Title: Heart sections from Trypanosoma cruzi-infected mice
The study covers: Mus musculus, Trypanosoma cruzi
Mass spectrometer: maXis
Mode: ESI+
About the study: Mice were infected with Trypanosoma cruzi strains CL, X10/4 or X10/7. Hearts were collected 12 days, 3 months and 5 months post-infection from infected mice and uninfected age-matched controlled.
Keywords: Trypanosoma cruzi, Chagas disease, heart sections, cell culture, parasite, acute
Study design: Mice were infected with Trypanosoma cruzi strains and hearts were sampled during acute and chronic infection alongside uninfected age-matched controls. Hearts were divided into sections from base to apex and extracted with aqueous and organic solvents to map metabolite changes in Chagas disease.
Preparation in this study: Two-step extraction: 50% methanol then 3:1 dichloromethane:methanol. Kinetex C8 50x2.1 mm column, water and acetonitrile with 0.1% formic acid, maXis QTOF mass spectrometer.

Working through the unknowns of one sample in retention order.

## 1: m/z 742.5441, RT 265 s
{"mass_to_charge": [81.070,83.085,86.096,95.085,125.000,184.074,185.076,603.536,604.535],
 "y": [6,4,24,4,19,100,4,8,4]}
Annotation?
Ranked ion formulas (unconfirmed): C41H77NO8P+ 0.13. Small ions: 86.096 C5H12N+.

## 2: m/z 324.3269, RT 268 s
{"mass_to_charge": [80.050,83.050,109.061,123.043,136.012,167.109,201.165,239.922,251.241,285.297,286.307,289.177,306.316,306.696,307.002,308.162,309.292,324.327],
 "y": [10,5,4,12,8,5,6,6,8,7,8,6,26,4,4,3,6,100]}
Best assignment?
Tentative composition C21H42NO+. A better scan would help confirm this.

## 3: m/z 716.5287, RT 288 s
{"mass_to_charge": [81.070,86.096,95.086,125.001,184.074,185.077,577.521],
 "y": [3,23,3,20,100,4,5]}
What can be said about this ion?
Probably PE 34:2, C39H74NO8P, as [M+H]+. Confidence 0.87.
Annotated peaks: 577.521 C37H69O4+; 86.096 C5H12N+

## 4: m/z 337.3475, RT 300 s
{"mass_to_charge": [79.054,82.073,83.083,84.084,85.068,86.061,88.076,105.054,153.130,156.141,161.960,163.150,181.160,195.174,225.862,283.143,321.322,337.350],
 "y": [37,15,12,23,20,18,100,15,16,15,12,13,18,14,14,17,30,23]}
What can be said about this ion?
Small ions: 105.054 C4H9O3+, 88.076 C4H10NO+, 86.061 C4H8NO+.

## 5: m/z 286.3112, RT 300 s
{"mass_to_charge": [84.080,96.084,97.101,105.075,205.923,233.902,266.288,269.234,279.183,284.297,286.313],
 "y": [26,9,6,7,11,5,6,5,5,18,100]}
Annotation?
Tentative composition C18H40NO+.

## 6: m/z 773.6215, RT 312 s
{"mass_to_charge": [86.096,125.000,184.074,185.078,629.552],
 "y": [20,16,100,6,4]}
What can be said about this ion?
Probably SM 38:2;O3, C43H85N2O7P, as [M+H]+. Confidence 0.85.
Annotated peaks: 86.096 C5H12N+

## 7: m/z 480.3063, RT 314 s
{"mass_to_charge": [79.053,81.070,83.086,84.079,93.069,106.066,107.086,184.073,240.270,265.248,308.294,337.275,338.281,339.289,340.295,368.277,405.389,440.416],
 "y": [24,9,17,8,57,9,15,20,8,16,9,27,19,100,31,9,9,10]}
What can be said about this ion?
Tentative composition C23H47NO7P+. Class: Glycerophospholipids. Confidence 0.81.
Annotated peaks: 339.289 C21H39O3+; 338.281 C17H41NO3P+; 337.275 C21H37O3+; 308.294 C20H38NO+; 240.270 C16H34N+; 107.086 C8H11+; 106.066 C7H8N+; 93.069 C7H9+; 83.086 C6H11+; 81.070 C6H9+; 79.053 C6H7+

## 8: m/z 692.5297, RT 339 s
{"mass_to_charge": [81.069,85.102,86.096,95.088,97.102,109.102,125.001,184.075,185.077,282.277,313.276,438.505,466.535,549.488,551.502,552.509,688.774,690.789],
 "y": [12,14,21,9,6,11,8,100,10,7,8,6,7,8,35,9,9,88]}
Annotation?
Small ions: 109.102 C8H13+, 97.102 C7H13+, 86.096 C5H12N+, 85.102 C6H13+.

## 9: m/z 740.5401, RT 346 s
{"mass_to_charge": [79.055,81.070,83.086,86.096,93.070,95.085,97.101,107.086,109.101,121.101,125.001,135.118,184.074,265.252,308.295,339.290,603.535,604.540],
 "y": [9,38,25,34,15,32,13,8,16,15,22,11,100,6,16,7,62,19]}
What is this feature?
Ranked ion formulas (unconfirmed): C38H79NO10P+ 0.09. Small ions: 135.118 C10H15+, 109.101 C8H13+, 97.101 C7H13+, 93.070 C7H9+, 86.096 C5H12N+, 83.086 C6H11+, 79.055 C6H7+.

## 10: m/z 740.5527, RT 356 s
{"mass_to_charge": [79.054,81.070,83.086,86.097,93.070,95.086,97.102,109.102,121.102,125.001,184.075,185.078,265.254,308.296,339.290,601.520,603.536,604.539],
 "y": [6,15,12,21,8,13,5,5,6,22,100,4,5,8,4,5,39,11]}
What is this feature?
Tentative composition C42H79NO7P+. A better scan would help confirm this. Confidence 0.73.
Annotated peaks: 603.536 C39H71O4+; 601.520 C39H69O4+; 339.290 C21H39O3+; 308.296 C20H38NO+; 265.254 C18H33O+; 121.102 C9H13+; 109.102 C8H13+; 97.102 C7H13+; 95.086 C7H11+; 93.070 C7H9+; 86.097 C5H12N+; 83.086 C6H11+; 81.070 C6H9+; 79.054 C6H7+

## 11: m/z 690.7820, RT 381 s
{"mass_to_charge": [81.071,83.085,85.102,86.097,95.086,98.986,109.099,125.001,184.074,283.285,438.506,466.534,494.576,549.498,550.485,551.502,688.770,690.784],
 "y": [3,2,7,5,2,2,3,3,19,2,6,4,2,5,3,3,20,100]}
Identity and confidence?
Small ions: 86.097 C5H12N+, 85.102 C6H13+, 83.085 C6H11+, 81.071 C6H9+.

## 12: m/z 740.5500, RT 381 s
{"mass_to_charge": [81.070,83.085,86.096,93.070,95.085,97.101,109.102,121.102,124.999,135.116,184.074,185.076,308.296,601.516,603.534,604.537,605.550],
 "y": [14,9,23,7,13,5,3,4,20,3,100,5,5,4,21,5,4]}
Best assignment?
Small ions: 86.096 C5H12N+, 83.085 C6H11+, 81.070 C6H9+.

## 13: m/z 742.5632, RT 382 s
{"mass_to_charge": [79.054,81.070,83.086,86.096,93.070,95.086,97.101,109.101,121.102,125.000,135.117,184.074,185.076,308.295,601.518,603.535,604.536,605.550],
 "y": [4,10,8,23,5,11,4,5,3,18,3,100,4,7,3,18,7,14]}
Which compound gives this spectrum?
Small ions: 95.086 C7H11+, 86.096 C5H12N+, 83.086 C6H11+.

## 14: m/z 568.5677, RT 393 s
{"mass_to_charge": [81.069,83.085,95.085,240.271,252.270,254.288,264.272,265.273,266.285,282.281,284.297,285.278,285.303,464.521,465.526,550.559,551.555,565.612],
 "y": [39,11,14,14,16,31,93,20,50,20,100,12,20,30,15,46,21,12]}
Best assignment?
Probably Cer 36:0;O2, C36H73NO3, as [M+H]+. Confidence 0.71.
Annotated peaks: 550.559 C36H72NO2+ (H2O lost); 464.521 C32H66N+; 285.278 C18H37O2+; 284.297 C18H38NO+; 282.281 C18H36NO+; 266.285 C18H36N+; 252.270 C17H34N+; 240.271 C16H34N+; 95.085 C7H11+; 83.085 C6H11+; 81.069 C6H9+

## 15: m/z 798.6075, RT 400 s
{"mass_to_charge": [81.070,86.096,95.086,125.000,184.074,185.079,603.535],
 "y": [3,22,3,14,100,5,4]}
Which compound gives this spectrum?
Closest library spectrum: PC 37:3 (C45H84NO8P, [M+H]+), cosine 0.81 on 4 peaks; too weak to name it. Small ions: 86.096 C5H12N+.

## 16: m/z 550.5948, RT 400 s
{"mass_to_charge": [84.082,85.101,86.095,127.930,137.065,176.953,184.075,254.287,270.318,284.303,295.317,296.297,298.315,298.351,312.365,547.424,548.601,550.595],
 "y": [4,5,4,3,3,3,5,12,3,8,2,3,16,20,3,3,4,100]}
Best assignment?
Tentative composition C37H76NO+. A better scan would help confirm this.

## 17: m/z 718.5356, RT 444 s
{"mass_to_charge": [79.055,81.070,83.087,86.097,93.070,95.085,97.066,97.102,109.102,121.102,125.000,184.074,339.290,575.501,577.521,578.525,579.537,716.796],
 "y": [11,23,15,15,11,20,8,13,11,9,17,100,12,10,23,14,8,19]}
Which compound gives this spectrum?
Composition C39H77NO8P+; not identified further. Class: Glycerophospholipids. A better scan would help confirm this. Confidence 0.96.
Annotated peaks: 579.537 C37H71O4+; 578.525 C33H73NO4P+; 577.521 C37H69O4+; 339.290 C21H39O3+; 121.102 C9H13+; 109.102 C8H13+; 97.102 C7H13+; 97.066 C6H9O+; 95.085 C7H11+; 93.070 C7H9+; 86.097 C5H12N+; 81.070 C6H9+; 79.055 C6H7+

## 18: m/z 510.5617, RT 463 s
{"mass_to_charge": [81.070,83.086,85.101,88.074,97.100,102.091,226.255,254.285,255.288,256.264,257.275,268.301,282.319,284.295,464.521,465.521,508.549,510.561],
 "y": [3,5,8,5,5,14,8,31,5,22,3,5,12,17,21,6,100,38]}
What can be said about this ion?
Composition C34H72NO+; not identified further. Confidence 0.97.
Structure candidates for C34H71NO [M+H]+, most likely first: CCCCCCCCCCCCCCCCCC[NH+]([O-])CCCCCCCCCCCCCCCC (in silico) (14%); N-ethyl-N-hexadecylhexadecan-1-amine oxide, CCCCCCCCCCCCCCCC[N+]([O-])(CC)CCCCCCCCCCCCCCCC (3%); other (83%)
Annotated peaks: 510.561 precursor; 464.521 C32H66N+ (C2H6O lost); 284.295 C18H38NO+; 282.319 C19H40N+; 268.301 C18H38N+; 256.264 C16H34NO+; 254.285 C17H36N+; 226.255 C15H32N+; 102.091 C5H12NO+; 85.101 C6H13+; 83.086 C6H11+

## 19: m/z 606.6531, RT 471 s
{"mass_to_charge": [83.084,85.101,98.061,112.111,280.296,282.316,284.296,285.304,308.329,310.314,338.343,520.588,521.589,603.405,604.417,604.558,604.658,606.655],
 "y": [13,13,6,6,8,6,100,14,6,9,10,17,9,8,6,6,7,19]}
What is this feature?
Ranked ion formulas (unconfirmed): C41H84NO+ 0.22. Small ions: 85.101 C6H13+.

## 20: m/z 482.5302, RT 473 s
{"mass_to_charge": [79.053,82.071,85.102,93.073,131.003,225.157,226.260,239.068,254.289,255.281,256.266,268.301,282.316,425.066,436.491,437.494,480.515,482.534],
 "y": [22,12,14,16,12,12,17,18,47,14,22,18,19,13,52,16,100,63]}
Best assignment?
Precursor loses C2H6O to 436.491. Small ions: 85.102 C6H13+.

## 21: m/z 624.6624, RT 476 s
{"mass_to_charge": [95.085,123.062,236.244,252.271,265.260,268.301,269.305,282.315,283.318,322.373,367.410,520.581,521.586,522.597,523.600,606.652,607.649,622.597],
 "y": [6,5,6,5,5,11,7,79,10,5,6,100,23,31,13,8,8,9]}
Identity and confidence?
Ranked ion formulas (unconfirmed): C41H86NO2+ 0.86. If right, neutral C41H85NO2, [M+H]+. If C41H86NO2+: peaks explained: 606.652 C41H84NO+, 522.597 C36H76N+, 520.581 C36H74N+, 282.315 C19H40N+, 268.301 C18H38N+, 252.271 C17H34N+, 95.085 C7H11+.

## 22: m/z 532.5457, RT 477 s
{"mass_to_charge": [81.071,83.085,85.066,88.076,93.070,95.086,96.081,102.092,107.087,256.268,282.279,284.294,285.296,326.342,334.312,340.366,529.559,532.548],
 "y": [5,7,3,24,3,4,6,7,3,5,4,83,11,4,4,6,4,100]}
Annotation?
Tentative composition C36H70NO+. Confidence 0.67.
Structure candidates for C36H69NO [M+H]+, most likely first: N-[(9Z,12Z)-octadeca-9,12-dienyl]octadecanamide, CCCCCC=CCC=CCCCCCCCCNC(=O)CCCCCCCCCCCCCCCCC (38%); N-[(E)-octadec-9-enyl]octadec-9-enamide, CCCCCCCCC=CCCCCCCCCNC(=O)CCCCCCCC=CCCCCCCCC (4%); other (58%)
Annotated peaks: 532.548 precursor; 334.312 C22H40NO+; 326.342 C21H44NO+; 284.294 C18H38NO+; 282.279 C18H36NO+; 107.087 C8H11+; 102.092 C5H12NO+; 96.081 C6H10N+; 95.086 C7H11+; 93.070 C7H9+; 88.076 C4H10NO+; 85.066 C5H9O+; 83.085 C6H11+; 81.071 C6H9+

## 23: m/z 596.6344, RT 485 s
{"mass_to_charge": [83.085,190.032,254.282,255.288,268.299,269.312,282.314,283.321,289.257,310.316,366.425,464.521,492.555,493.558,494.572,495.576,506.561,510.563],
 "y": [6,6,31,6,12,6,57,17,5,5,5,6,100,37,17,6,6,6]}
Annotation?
Tentative composition C39H82NO2+. Confidence 0.59.
Annotated peaks: 510.563 C34H72NO+ (C5H10O lost); 494.572 C34H72N+; 492.555 C34H70N+; 464.521 C32H66N+; 282.314 C19H40N+; 268.299 C18H38N+; 83.085 C6H11+

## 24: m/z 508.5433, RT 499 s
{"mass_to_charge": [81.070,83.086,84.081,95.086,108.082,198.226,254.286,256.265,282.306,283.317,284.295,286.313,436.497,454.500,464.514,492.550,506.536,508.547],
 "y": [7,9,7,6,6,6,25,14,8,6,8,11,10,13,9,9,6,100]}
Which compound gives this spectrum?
Tentative composition C34H70NO+. A better scan would help confirm this. Confidence 0.72.
Structure candidates for C34H69NO [M+H]+, most likely first: N-octadecylhexadecanamide, CCCCCCCCCCCCCCCCCCNC(=O)CCCCCCCCCCCCCCC (24%); N-hexadecyloctadecanamide, CCCCCCCCCCCCCCCCCC(=O)NCCCCCCCCCCCCCCCC (7%); other (69%)
Annotated peaks: 508.547 precursor; 454.500 C30H64NO+ (C4H6 lost); 286.313 C18H40NO+; 284.295 C18H38NO+; 256.265 C16H34NO+; 254.286 C17H36N+; 95.086 C7H11+; 84.081 C5H10N+; 83.086 C6H11+; 81.070 C6H9+

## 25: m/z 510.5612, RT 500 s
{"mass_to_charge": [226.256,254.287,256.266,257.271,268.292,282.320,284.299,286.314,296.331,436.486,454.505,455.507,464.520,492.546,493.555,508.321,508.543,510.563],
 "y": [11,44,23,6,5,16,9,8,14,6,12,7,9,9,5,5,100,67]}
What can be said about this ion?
Composition C34H72NO+; not identified further.
